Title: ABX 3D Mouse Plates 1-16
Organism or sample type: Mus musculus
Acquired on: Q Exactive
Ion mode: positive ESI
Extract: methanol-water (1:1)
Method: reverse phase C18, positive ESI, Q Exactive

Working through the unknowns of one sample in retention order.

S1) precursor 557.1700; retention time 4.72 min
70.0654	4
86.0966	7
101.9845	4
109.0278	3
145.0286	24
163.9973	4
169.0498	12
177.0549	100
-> Low-mass fragments fit 86.0966 C5H12N+. Formula candidates: C34H25N2O6+ (93% of fragment height). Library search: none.

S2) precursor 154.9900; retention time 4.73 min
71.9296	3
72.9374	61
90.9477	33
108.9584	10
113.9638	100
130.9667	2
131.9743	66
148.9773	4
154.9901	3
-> Likely inorganic or metal-containing ion. Estimated probability 0.80.

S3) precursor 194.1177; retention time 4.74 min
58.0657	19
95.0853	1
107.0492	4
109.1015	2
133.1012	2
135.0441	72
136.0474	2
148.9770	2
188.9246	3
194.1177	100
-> [M]+ of C11H16NO2; best candidate, uncertain: (4-carboxyphenyl)methyl-trimethylazanium, C[N+](C)(C)Cc1ccc(C(=O)O)cc1. Estimated probability 0.57.
Annotated peaks: 58.0657 C3H8N+ | 107.0492 C7H7O+ | 135.0441 C8H7O2+ | 194.1177 C11H16NO2+ (precursor)
Structure candidates for C11H16NO2 [M]+, most likely first: (4-carboxyphenyl)methyl-trimethylazanium, C[N+](C)(C)Cc1ccc(C(=O)O)cc1: 0.57 | (3-carboxyphenyl)methyl-trimethylazanium, C[N+](C)(C)Cc1cccc(C(=O)O)c1: 0.06 | not listed: 0.37

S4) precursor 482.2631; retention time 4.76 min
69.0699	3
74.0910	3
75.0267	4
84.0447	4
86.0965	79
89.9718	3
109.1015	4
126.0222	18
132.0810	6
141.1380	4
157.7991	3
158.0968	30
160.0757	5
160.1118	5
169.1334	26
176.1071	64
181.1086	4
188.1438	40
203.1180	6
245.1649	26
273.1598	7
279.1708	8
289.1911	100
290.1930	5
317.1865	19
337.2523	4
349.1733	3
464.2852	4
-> Low-mass fragments fit 160.1118 C11H14N+, 158.0968 C11H12N+, 132.0810 C9H10N+, 86.0965 C5H12N+. No formula scored well. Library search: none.

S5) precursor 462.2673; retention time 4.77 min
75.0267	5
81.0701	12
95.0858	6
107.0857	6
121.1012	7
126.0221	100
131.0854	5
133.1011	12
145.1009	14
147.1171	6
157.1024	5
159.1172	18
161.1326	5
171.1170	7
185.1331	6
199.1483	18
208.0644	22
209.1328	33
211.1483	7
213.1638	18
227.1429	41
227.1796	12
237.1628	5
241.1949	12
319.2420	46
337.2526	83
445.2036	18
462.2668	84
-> Ion formula probably C26H40NO4S+. Estimated probability 0.64.
Annotated peaks: 75.0267 C3H7S+ | 81.0701 C6H9+ | 95.0858 C7H11+ | 107.0857 C8H11+ | 121.1012 C9H13+ | 126.0221 C2H8NO3S+ | 131.0854 C10H11+ | 133.1011 C10H13+ | 145.1009 C11H13+ | 147.1171 C11H15+ | 157.1024 C12H13+ | 159.1172 C12H15+ | 161.1326 C12H17+ | 171.1170 C13H15+ | 185.1331 C14H17+ | 199.1483 C15H19+ | 208.0644 C7H14NO4S+ | 209.1328 C16H17+ | 211.1483 C16H19+ | 213.1638 C16H21+ | 227.1429 C16H19O+ | 227.1796 C17H23+ | 241.1949 C18H25+ | 319.2420 C24H31+ | 337.2526 C24H33O+ | 462.2668 C26H40NO4S+ (precursor)

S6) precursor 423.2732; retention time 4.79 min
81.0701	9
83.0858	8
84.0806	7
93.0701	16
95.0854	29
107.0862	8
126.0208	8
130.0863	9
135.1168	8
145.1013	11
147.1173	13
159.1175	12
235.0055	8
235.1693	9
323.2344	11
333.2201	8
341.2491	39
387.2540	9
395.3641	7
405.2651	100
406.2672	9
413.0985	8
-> Ion formula probably C24H39O6+. This scan alone may not settle the call. Estimated probability 0.67.
Annotated peaks: 81.0701 C6H9+ | 83.0858 C6H11+ | 93.0701 C7H9+ | 95.0854 C7H11+ | 107.0862 C8H11+ | 135.1168 C10H15+ | 145.1013 C11H13+ | 147.1173 C11H15+ | 159.1175 C12H15+ | 235.1693 C15H23O2+ | 341.2491 C23H33O2+ | 387.2540 C24H35O4+ | 405.2651 C24H37O5+

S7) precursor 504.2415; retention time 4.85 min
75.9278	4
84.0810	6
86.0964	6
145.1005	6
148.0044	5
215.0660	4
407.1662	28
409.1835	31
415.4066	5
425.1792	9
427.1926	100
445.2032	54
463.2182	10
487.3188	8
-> Low-mass fragments fit 86.0964 C5H12N+, 84.0810 C5H10N+. No formula scored well. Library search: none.

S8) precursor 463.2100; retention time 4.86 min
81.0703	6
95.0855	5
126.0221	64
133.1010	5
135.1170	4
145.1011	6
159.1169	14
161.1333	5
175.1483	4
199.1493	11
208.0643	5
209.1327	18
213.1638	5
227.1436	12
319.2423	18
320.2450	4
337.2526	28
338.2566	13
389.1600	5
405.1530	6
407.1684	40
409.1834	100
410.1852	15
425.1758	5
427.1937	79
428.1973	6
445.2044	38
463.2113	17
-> Low-mass fragments fit 159.1169 C12H15+, 145.1011 C11H13+, 95.0855 C7H11+, 81.0703 C6H9+. No formula scored well. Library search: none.
